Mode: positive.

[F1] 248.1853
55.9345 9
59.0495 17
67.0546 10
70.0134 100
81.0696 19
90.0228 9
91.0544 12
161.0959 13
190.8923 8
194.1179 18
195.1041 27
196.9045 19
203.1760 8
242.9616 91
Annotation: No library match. Formula: undetermined. By mass alone: 59.0495 C3H7O+.

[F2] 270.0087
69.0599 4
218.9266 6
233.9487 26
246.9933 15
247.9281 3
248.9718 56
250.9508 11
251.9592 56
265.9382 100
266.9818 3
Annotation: Reads as inorganic or metal-containing ion.

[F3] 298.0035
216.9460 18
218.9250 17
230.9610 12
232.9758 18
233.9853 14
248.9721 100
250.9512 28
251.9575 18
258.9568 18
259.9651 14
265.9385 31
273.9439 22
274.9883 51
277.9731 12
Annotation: Reads as inorganic or metal-containing ion.

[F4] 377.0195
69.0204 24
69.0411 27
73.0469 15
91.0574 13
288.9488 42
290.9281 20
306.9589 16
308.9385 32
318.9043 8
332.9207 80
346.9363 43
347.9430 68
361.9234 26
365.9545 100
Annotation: Reads as inorganic or metal-containing ion.

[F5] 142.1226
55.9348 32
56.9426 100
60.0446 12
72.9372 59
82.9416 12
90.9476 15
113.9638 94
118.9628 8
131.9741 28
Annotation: Reads as inorganic or metal-containing ion.

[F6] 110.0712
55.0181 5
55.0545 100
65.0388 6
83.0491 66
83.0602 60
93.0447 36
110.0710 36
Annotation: Likely formula C5H7N3 ([M+H]+, ion C5H8N3+).
Peaks:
- 55.0545 = C4H7+ (loss of CHN3)
- 83.0602 = C4H7N2+ (loss of HCN)
- 93.0447 = C5H5N2+ (loss of NH3)
- 110.0710 = C5H8N3+ precursor

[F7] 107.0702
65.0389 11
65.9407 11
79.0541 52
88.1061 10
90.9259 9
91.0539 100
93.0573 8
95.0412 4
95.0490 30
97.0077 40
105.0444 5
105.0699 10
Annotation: Tentative composition C4H11O3+. Some main peaks are unassigned, so the spectrum may be mixed.

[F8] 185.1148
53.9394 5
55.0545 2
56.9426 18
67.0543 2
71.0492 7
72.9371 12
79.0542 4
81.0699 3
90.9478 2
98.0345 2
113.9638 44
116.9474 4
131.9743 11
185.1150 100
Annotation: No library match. Formula: undetermined.

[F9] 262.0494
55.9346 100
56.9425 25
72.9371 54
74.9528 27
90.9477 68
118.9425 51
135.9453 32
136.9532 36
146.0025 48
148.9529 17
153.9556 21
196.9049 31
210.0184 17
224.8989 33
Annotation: Reads as inorganic or metal-containing ion.

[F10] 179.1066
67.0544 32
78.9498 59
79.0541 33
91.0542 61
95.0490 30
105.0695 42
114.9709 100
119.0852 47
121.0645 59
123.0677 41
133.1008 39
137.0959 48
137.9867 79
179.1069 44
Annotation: Likely formula C11H14O2 ([M+H]+, ion C11H15O2+).
Peaks:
- 67.0544 = C5H7+
- 79.0541 = C6H7+
- 91.0542 = C7H7+ (loss of C4H8O2)
- 95.0490 = C6H7O+ (loss of C5H8O)
- 105.0695 = C8H9+ (loss of C3H6O2)
- 119.0852 = C9H11+ (loss of C2H4O2)
- 121.0645 = C8H9O+ (loss of C3H6O)
- 133.1008 = C10H13+ (loss of CH2O2)
- 137.0959 = C9H13O+ (loss of C2H2O)
- 179.1069 = C11H15O2+ precursor

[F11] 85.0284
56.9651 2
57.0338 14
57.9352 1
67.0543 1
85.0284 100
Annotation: Tentative composition C4H5O2+. The call may need more than this one scan.
Peaks:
- 57.0338 = C3H5O+ (loss of CO)
- 85.0284 = C4H5O2+ precursor

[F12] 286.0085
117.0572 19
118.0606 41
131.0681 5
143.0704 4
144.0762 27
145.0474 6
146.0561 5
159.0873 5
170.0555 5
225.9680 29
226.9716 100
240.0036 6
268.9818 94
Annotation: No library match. Formula: undetermined. Precursor loses NH3 to 268.9818.

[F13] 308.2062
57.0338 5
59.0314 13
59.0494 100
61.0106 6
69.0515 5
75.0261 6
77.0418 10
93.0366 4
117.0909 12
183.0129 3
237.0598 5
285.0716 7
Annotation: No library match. Tentative formulas, best first: C14H30NO6+, score 0.33. By mass alone: 117.0909 C6H13O2+, 59.0494 C3H7O+.

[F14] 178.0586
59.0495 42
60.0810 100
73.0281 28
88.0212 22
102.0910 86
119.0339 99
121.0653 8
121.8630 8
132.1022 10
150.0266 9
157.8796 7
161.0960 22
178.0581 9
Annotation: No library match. Formula: undetermined. By mass alone: 73.0281 C3H5O2+, 59.0495 C3H7O+.

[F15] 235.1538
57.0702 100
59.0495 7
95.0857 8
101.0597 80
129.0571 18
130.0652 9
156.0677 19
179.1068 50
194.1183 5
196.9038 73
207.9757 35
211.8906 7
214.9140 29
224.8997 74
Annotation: Tentative composition C11H23O5+. Some main peaks are unassigned, so the spectrum may be mixed.

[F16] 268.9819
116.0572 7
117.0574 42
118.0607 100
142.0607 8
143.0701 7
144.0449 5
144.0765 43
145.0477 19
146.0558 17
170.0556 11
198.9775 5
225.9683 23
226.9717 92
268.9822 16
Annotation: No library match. Formula: undetermined. Precursor loses C2H2O to 226.9717.

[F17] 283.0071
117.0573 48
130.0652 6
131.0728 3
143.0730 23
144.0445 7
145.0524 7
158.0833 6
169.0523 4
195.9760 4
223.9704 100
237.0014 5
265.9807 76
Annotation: Tentatively 5-Bromo-tryptophan, NC(Cc1c[nH]c2ccc(Br)cc12)C(=O)O or a related isomer (C11H11BrN2O2, [M+H]+). Class: Indoles and derivatives.
Structure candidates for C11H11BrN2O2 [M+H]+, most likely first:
- 5-Bromo-tryptophan, NC(Cc1c[nH]c2ccc(Br)cc12)C(=O)O (22%)
- 2-amino-3-(6-bromo-1H-indol-3-yl)propanoic acid, NC(Cc1c[nH]c2cc(Br)ccc12)C(=O)O (18%)
- none of these (60%)
Peaks:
- 117.0573 = C8H7N+•
- 130.0652 = C9H8N+
- 143.0730 = C10H9N+•
- 144.0445 = C9H6NO+
- 195.9760 = C8H7BrN+ (loss of C3H5NO2)
- 223.9704 = C9H7BrNO+ (loss of C2H5NO)
- 237.0014 = C10H10BrN2+ (loss of CH2O2)
- 265.9807 = C11H9BrNO2+ (loss of NH3)

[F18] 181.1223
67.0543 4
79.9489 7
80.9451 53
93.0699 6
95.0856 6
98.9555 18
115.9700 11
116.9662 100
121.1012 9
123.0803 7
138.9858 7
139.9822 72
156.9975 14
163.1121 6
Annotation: The ion is C11H17O2+. Some main peaks are unassigned, so the spectrum may be mixed.

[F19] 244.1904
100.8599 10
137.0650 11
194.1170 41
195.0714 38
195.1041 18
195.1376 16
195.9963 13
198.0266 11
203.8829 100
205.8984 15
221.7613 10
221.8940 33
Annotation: Tentative composition C13H26NO3+. Some main peaks are unassigned, so the spectrum may be mixed.

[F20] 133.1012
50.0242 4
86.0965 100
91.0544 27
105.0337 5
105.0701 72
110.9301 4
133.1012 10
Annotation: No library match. Formula: undetermined. Precursor loses C2H4 to 105.0701, C3H6 to 91.0544. By mass alone: 105.0701 C8H9+, 91.0544 C7H7+. Often a marker: 91.0544 (benzyl or tropylium); isomers are possible.

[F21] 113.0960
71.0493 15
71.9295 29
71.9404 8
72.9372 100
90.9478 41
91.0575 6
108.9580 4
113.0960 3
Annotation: Tentative composition C7H13O+. Some main peaks are unassigned, so the spectrum may be mixed.

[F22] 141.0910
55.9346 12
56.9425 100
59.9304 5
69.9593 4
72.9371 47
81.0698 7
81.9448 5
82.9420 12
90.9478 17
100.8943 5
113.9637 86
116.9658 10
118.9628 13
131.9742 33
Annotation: Likely formula C8H12O2 ([M+H]+, ion C8H13O2+). Some main peaks are unassigned, so the spectrum may be mixed.

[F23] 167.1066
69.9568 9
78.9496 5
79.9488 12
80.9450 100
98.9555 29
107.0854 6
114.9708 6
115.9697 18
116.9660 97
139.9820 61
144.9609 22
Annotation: Tentative composition C10H15O2+. Some main peaks are unassigned, so the spectrum may be mixed.
